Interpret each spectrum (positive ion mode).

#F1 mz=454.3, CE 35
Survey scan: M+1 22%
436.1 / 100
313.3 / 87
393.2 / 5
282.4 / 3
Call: Best ion formula, uncertain: C21H45NO7P+. A better scan would help confirm this. Elutes at 40.1 min.

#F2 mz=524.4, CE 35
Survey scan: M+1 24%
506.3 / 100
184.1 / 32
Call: Composition C26H55NO7P+; not identified further. A better scan would help confirm this. Elutes at 39.1 min.

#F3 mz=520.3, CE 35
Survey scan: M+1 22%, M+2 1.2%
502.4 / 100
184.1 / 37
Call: Best ion formula, uncertain: C26H51NO7P+. A better scan would help confirm this. Elutes at 39.6 min.

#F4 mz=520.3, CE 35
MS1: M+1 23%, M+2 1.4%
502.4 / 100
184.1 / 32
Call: Best ion formula, uncertain: C26H51NO7P+. A better scan would help confirm this. Elutes at 39.6 min.

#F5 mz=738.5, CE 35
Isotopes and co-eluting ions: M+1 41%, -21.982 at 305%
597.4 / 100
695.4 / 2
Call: Best ion formula, uncertain: C41H73NO8P+. A better scan would help confirm this. Elutes at 48.7 min.

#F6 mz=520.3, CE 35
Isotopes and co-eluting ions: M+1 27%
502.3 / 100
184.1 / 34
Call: Best ion formula, uncertain: C26H51NO7P+. A better scan would help confirm this. Elutes at 39.6 min.

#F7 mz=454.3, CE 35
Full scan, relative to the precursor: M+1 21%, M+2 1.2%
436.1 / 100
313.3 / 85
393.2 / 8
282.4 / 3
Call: Best ion formula, uncertain: C21H45NO7P+. A better scan would help confirm this. Elutes at 40.0 min.

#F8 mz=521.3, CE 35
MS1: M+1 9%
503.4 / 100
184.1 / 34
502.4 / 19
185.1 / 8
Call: Best ion formula, uncertain: C26H51NO7P+. What was isolated is the M+1 isotope of that ion. Elutes at 39.6 min.

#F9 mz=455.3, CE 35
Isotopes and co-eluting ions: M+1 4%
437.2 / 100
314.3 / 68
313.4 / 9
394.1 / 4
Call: Best ion formula, uncertain: C21H45NO7P+. What was isolated is the M+1 isotope of that ion. Elutes at 39.9 min.

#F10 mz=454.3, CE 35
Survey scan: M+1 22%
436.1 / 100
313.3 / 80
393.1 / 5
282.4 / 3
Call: Best ion formula, uncertain: C21H45NO7P+. A better scan would help confirm this. Elutes at 39.9 min.

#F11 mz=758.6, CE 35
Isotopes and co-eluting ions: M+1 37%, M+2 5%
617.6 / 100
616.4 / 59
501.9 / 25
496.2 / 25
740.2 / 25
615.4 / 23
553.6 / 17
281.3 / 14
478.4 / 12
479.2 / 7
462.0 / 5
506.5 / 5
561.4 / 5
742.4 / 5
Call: Best ion formula, uncertain: C42H81NO8P+. A better scan would help confirm this. Elutes at 45.3 min.

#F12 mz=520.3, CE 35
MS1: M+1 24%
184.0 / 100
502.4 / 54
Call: Best ion formula, uncertain: C26H51NO7P+. Class: Glycerophospholipids. A better scan would help confirm this. Elutes at 39.0 min.

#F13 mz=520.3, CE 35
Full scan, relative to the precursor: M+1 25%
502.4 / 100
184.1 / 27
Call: Best ion formula, uncertain: C26H51NO7P+. A better scan would help confirm this. Elutes at 39.7 min.

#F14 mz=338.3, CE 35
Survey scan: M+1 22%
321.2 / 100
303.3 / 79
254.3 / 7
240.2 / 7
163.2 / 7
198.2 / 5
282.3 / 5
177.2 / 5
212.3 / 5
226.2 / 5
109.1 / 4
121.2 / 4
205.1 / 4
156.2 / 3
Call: Composition C22H44NO+; not identified further. A better scan would help confirm this. Elutes at 41.4 min.

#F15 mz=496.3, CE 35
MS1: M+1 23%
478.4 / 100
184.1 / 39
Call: Best ion formula, uncertain: C24H51NO7P+. A better scan would help confirm this. Elutes at 43.0 min.

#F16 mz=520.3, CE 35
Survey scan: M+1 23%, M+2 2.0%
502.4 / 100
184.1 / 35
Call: Best ion formula, uncertain: C26H51NO7P+. A better scan would help confirm this. Elutes at 39.7 min.

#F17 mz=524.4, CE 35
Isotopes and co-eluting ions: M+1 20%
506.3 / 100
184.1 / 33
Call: Composition C26H55NO7P+; not identified further. A better scan would help confirm this. Elutes at 39.1 min.

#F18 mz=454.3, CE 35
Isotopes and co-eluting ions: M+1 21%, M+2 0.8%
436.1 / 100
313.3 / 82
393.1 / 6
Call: Best ion formula, uncertain: C21H45NO7P+. A better scan would help confirm this. Elutes at 39.9 min.

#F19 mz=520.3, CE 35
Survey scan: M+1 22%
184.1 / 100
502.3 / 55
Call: Best ion formula, uncertain: C26H51NO7P+. Class: Glycerophospholipids. A better scan would help confirm this. Elutes at 39.0 min.

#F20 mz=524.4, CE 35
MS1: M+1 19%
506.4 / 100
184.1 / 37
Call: Best ion formula, uncertain: C26H55NO7P+. A better scan would help confirm this. Elutes at 39.1 min.

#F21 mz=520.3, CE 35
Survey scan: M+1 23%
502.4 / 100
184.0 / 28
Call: Best ion formula, uncertain: C26H51NO7P+. A better scan would help confirm this. Elutes at 39.5 min.

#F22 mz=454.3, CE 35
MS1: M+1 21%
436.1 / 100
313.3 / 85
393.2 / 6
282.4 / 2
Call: Best ion formula, uncertain: C21H45NO7P+. A better scan would help confirm this. Elutes at 40.0 min.

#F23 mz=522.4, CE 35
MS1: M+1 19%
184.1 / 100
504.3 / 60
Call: Best ion formula, uncertain: C26H53NO7P+. A better scan would help confirm this. Elutes at 43.3 min.

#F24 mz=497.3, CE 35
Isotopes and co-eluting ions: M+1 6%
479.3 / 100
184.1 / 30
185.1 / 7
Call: Best ion formula, uncertain: C24H51NO7P+. What was isolated is the M+1 isotope of that ion. Elutes at 42.9 min.

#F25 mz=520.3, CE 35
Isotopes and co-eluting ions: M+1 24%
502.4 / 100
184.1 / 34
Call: Best ion formula, uncertain: C26H51NO7P+. A better scan would help confirm this. Elutes at 39.5 min.

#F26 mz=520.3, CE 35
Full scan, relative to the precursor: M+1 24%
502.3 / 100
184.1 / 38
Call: Tentatively the lipid LPC 18:2 (C26H50NO7P, [M+H]+). A better scan would help confirm this. Elutes at 39.8 min.

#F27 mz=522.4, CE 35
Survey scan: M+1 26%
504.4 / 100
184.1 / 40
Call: Composition C26H53NO7P+; not identified further. A better scan would help confirm this. Elutes at 45.0 min.

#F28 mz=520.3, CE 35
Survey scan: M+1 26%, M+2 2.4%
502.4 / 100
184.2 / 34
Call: Best ion formula, uncertain: C26H51NO7P+. A better scan would help confirm this. Elutes at 39.7 min.

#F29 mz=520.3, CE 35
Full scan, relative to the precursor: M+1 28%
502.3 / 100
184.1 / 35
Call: Tentatively the lipid LPC 18:2 (C26H50NO7P, [M+H]+). A better scan would help confirm this. Elutes at 39.8 min.

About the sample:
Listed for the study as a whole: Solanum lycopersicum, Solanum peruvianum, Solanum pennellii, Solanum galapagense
Instrument: LTQ-FT (Thermo Fisher Scientific)
Sample: cultivar: LA1408; organism: Solanum galapagense; tissue: fruit
Project: Comparison of fruit metabolites among tomato varieties 2
